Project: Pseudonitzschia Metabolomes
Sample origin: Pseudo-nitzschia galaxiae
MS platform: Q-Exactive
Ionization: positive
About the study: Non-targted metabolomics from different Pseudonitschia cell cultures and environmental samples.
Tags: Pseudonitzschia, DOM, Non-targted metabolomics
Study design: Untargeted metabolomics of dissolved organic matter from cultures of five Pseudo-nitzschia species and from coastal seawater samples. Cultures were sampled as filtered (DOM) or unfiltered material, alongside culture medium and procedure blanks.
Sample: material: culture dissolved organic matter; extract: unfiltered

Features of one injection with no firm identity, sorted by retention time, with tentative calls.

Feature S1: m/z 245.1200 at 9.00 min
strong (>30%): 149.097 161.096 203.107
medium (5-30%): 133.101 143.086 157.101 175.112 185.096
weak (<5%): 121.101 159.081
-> No annotation.

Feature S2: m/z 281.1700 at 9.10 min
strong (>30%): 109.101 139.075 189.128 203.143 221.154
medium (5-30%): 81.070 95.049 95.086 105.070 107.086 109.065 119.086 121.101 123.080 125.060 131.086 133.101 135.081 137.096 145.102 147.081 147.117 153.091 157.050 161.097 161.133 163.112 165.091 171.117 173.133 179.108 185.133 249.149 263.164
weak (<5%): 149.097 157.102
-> Low-mass fragments fit 173.133 C13H17+, 163.112 C11H15O+, 161.133 C12H17+, 147.117 C11H15+, 145.102 C11H13+, 137.096 C9H13O+, 135.081 C9H11O+, 133.101 C10H13+, 131.086 C10H11+, 123.080 C8H11O+, 121.101 C9H13+, 119.086 C9H11+, 109.101 C8H13+, 109.065 C7H9O+, 107.086 C8H11+, 105.070 C8H9+, 95.086 C7H11+, 95.049 C6H7O+, 81.070 C6H9+.

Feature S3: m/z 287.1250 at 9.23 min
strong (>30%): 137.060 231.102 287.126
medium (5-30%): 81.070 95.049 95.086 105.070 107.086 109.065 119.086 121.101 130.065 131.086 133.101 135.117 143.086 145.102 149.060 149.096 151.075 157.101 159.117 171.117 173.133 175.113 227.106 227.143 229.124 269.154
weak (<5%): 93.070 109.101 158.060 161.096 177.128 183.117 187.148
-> Ion formula probably C15H20NaO4+.
Annotated peaks: 81.070 = C6H9+ | 93.070 = C7H9+ (loss of C8H11NaO4) | 95.049 = C6H7O+ (loss of C9H13NaO3) | 95.086 = C7H11+ (loss of C8H9NaO4) | 105.070 = C8H9+ (loss of C7H11NaO4) | 107.086 = C8H11+ (loss of C7H9NaO4) | 109.065 = C7H9O+ (loss of C8H11NaO3) | 109.101 = C8H13+ (loss of C7H7NaO4) | 119.086 = C9H11+ (loss of C6H9NaO4) | 121.101 = C9H13+ (loss of C6H7NaO4) | 131.086 = C10H11+ (loss of C5H9NaO4) | 133.101 = C10H13+ (loss of C5H7NaO4) | 135.117 = C10H15+ (loss of C5H5NaO4) | 137.060 = C8H9O2+ (loss of C7H11NaO2) | 143.086 = C11H11+ (loss of C4H9NaO4) | 145.102 = C11H13+ (loss of C4H7NaO4) | 149.060 = C9H9O2+ (loss of C6H11NaO2) | 149.096 = C10H13O+ (loss of C5H7NaO3) | 151.075 = C9H11O2+ (loss of C6H9NaO2) | 157.101 = C12H13+ (loss of C3H7NaO4) | 159.117 = C12H15+ (loss of C3H5NaO4) | 161.096 = C11H13O+ (loss of C4H7NaO3) | 171.117 = C13H15+ (loss of C2H5NaO4) | 173.133 = C13H17+ (loss of C2H3NaO4) | 175.113 = C12H15O+ (loss of C3H5NaO3) | 177.128 = C12H17O+ (loss of C3H3NaO3) | 183.117 = C14H15+ (loss of CH5NaO4) | 229.124 = C15H17O2+ (loss of H3NaO2) | 231.102 = C14H15O3+ (loss of CH5NaO) | 287.126 = C15H20NaO4+ precursor

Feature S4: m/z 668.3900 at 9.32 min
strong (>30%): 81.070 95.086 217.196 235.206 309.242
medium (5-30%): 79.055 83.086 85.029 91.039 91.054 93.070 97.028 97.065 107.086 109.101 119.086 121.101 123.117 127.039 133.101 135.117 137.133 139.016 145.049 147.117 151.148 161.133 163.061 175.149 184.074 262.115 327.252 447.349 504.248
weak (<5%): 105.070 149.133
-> Low-mass fragments fit 163.061 C6H11O5+, 161.133 C12H17+, 151.148 C11H19+, 147.117 C11H15+, 137.133 C10H17+, 135.117 C10H15+, 133.101 C10H13+, 127.039 C6H7O3+, 123.117 C9H15+, 121.101 C9H13+, 119.086 C9H11+, 109.101 C8H13+, 107.086 C8H11+, 97.065 C6H9O+, 97.028 C5H5O2+, 95.086 C7H11+, 93.070 C7H9+, 91.054 C7H7+, 91.039 C3H7O3+, 85.029 C4H5O2+, 83.086 C6H11+, 81.070 C6H9+, 79.055 C6H7+. Candidate ion formulas, none certain: C37H54N3O8+ (score 0.15, explains 96%).

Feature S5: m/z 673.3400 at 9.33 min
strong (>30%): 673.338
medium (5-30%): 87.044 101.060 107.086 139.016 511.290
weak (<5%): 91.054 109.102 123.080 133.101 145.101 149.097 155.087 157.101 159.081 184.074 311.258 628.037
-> Ion formula probably C31H54NaO14+.
Annotated peaks: 87.044 = C4H7O2+ | 91.054 = C7H7+ | 101.060 = C5H9O2+ | 107.086 = C8H11+ | 109.102 = C8H13+ | 123.080 = C8H11O+ | 133.101 = C10H13+ | 145.101 = C11H13+ | 149.097 = C10H13O+ | 157.101 = C12H13+ | 159.081 = C11H11O+ | 311.258 = C19H35O3+ | 673.338 = C31H54NaO14+ precursor

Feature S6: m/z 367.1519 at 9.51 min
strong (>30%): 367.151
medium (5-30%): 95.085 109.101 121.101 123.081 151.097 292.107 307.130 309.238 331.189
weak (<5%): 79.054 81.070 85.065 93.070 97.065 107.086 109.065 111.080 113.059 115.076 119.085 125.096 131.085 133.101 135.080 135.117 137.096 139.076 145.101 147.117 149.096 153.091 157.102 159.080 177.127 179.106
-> Ion formula probably C20H24NaO5+.
Annotated peaks: 79.054 = C6H7+ | 81.070 = C6H9+ | 85.065 = C5H9O+ | 93.070 = C7H9+ | 95.085 = C7H11+ | 97.065 = C6H9O+ | 107.086 = C8H11+ | 109.065 = C7H9O+ | 109.101 = C8H13+ | 111.080 = C7H11O+ | 113.059 = C6H9O2+ | 115.076 = C6H11O2+ | 119.085 = C9H11+ | 121.101 = C9H13+ | 123.081 = C8H11O+ | 125.096 = C8H13O+ | 131.085 = C10H11+ | 133.101 = C10H13+ | 135.080 = C9H11O+ | 135.117 = C10H15+ | 137.096 = C9H13O+ | 139.076 = C8H11O2+ | 145.101 = C11H13+ | 147.117 = C11H15+ | 149.096 = C10H13O+ | 151.097 = C6H15O4+ | 153.091 = C9H13O2+ | 157.102 = C12H13+ | 159.080 = C11H11O+ | 177.127 = C12H17O+ (loss of C8H7NaO4) | 292.107 = C17H17NaO3+• | 307.130 = C18H20NaO3+ (loss of C2H4O2) | 367.151 = C20H24NaO5+ precursor

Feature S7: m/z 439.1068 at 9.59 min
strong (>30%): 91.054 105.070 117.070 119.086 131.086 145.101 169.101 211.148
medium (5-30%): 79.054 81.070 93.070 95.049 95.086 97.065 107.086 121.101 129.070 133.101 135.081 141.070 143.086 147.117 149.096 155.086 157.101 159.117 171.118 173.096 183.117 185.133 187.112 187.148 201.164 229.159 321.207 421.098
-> Candidate ion formulas, none certain: C20H23O9S+ (score 0.56, explains 100%). The first would be C20H22O9S as [M+H]+. Under C20H23O9S+: fragments: 229.159 C16H21O+, 211.148 C16H19+, 187.148 C14H19+, 187.112 C13H15O+, 185.133 C14H17+, 183.117 C14H15+, 173.096 C12H13O+, 171.118 C13H15+, 169.101 C13H13+, 159.117 C12H15+, 157.101 C12H13+, 155.086 C12H11+, 149.096 C10H13O+, 147.117 C11H15+, 145.101 C11H13+, 143.086 C11H11+, 141.070 C11H9+, 135.081 C9H11O+, 133.101 C10H13+, 131.086 C10H11+, 129.070 C10H9+, 121.101 C9H13+, 119.086 C9H11+, 117.070 C9H9+, 107.086 C8H11+, 105.070 C8H9+, 97.065 C6H9O+, 95.086 C7H11+, 95.049 C6H7O+, 93.070 C7H9+, 91.054 C7H7+, 81.070 C6H9+, 79.054 C6H7+.

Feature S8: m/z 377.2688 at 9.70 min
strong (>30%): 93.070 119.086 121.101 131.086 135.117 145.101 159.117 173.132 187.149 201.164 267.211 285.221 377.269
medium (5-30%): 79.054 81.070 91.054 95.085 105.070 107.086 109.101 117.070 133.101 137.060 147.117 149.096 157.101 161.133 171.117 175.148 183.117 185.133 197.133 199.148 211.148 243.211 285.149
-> Probably MG 20:5, C23H36O4, as [M+H]+.
Annotated peaks: 79.054 = C6H7+ | 81.070 = C6H9+ | 91.054 = C7H7+ | 93.070 = C7H9+ | 95.085 = C7H11+ | 105.070 = C8H9+ | 107.086 = C8H11+ | 109.101 = C8H13+ | 117.070 = C9H9+ | 119.086 = C9H11+ | 121.101 = C9H13+ | 131.086 = C10H11+ | 133.101 = C10H13+ | 135.117 = C10H15+ | 137.060 = C8H9O2+ | 145.101 = C11H13+ | 147.117 = C11H15+ | 149.096 = C10H13O+ | 157.101 = C12H13+ | 159.117 = C12H15+ | 161.133 = C12H17+ | 171.117 = C13H15+ | 173.132 = C13H17+ | 175.148 = C13H19+ | 183.117 = C14H15+ (loss of C9H22O4) | 185.133 = C14H17+ (loss of C9H20O4) | 187.149 = C14H19+ (loss of C9H18O4) | 197.133 = C15H17+ (loss of C8H20O4) | 199.148 = C15H19+ (loss of C8H18O4) | 201.164 = C15H21+ (loss of C8H16O4) | 243.211 = C18H27+ (loss of C5H10O4) | 267.211 = C20H27+ (loss of C3H10O4) | 285.221 = C20H29O+ (loss of C3H8O3) | 377.269 = C23H37O4+ precursor

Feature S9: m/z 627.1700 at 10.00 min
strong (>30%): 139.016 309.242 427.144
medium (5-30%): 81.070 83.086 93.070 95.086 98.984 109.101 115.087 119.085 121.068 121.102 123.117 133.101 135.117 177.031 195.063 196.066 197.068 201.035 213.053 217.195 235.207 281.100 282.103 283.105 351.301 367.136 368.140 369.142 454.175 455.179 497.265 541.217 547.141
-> Low-mass fragments fit 135.117 C10H15+, 133.101 C10H13+, 123.117 C9H15+, 121.102 C9H13+, 119.085 C9H11+, 115.087 C5H11N2O+, 109.101 C8H13+, 95.086 C7H11+, 93.070 C7H9+, 83.086 C6H11+, 81.070 C6H9+.

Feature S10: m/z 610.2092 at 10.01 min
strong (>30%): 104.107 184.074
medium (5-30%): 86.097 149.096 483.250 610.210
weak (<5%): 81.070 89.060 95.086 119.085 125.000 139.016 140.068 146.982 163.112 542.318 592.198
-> Low-mass fragments fit 104.107 C5H14NO+, 86.097 C5H12N+.

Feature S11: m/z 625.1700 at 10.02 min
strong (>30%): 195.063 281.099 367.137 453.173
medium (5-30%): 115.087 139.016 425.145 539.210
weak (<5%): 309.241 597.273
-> Low-mass fragments fit 115.087 C5H11N2O+. Candidate ion formulas, none certain: C21H34N2NaO18+ (score 0.31, explains 81%).

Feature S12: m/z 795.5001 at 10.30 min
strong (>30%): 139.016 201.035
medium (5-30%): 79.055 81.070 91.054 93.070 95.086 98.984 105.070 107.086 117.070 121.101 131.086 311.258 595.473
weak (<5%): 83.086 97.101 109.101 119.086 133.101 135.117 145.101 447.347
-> Low-mass fragments fit 131.086 C10H11+, 121.101 C9H13+, 117.070 C9H9+, 107.086 C8H11+, 105.070 C8H9+, 95.086 C7H11+, 93.070 C7H9+, 91.054 C7H7+, 81.070 C6H9+, 79.055 C6H7+.

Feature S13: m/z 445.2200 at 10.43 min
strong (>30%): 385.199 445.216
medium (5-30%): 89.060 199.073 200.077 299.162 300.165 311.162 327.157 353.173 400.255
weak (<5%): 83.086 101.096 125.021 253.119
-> Precursor loses C2H4O2 to 385.199. Low-mass fragments fit 89.060 C4H9O2+. Candidate ion formulas, none certain: C23H34NaO7+ (score 0.19, explains 82%).

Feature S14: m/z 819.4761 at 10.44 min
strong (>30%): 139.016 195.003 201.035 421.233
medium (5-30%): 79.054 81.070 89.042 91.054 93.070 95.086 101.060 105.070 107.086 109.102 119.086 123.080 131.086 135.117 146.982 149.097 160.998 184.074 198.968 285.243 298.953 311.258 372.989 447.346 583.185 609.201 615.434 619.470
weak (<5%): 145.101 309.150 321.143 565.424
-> [2M+Na]+ of C18H39O7P, probably Tri(butoxyethyl)phosphate, CCCCOCCOP(=O)(OCCOCCCC)OCCOCCCC. This ion alone may not settle the call.
Annotated peaks: 79.054 = C6H7+ | 81.070 = C6H9+ | 91.054 = C7H7+ | 93.070 = C7H9+ | 95.086 = C7H11+ | 101.060 = C5H9O2+ | 105.070 = C8H9+ | 107.086 = C8H11+ | 109.102 = C8H13+ | 119.086 = C9H11+ | 123.080 = C8H11O+ | 131.086 = C10H11+ | 135.117 = C10H15+ | 145.101 = C11H13+ | 149.097 = C10H13O+ | 184.074 = C9H12O4+• | 195.003 = C3H9NaO6P+ | 285.243 = C17H33O3+ | 311.258 = C19H35O3+ | 321.143 = C12H27NaO6P+ | 421.233 = C18H39NaO7P+ | 565.424 = C30H62O7P+

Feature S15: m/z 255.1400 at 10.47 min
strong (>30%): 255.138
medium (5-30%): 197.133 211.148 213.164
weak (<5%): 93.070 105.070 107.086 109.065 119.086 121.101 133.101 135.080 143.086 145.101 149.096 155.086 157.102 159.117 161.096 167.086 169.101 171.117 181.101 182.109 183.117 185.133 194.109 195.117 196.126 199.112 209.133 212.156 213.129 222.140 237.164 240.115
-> Precursor loses C2H2O to 213.129. Low-mass fragments fit 171.117 C13H15+, 169.101 C13H13+, 159.117 C12H15+, 157.102 C12H13+, 155.086 C12H11+, 149.096 C10H13O+, 145.101 C11H13+, 143.086 C11H11+, 135.080 C9H11O+, 133.101 C10H13+, 121.101 C9H13+, 119.086 C9H11+, 109.065 C7H9O+, 107.086 C8H11+, 105.070 C8H9+, 93.070 C7H9+.

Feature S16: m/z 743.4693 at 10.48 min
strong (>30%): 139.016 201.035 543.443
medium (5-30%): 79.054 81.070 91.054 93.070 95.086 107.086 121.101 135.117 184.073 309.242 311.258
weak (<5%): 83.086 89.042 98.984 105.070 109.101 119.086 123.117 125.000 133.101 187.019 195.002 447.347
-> Low-mass fragments fit 135.117 C10H15+, 121.101 C9H13+, 107.086 C8H11+, 95.086 C7H11+, 93.070 C7H9+, 91.054 C7H7+, 81.070 C6H9+, 79.054 C6H7+.
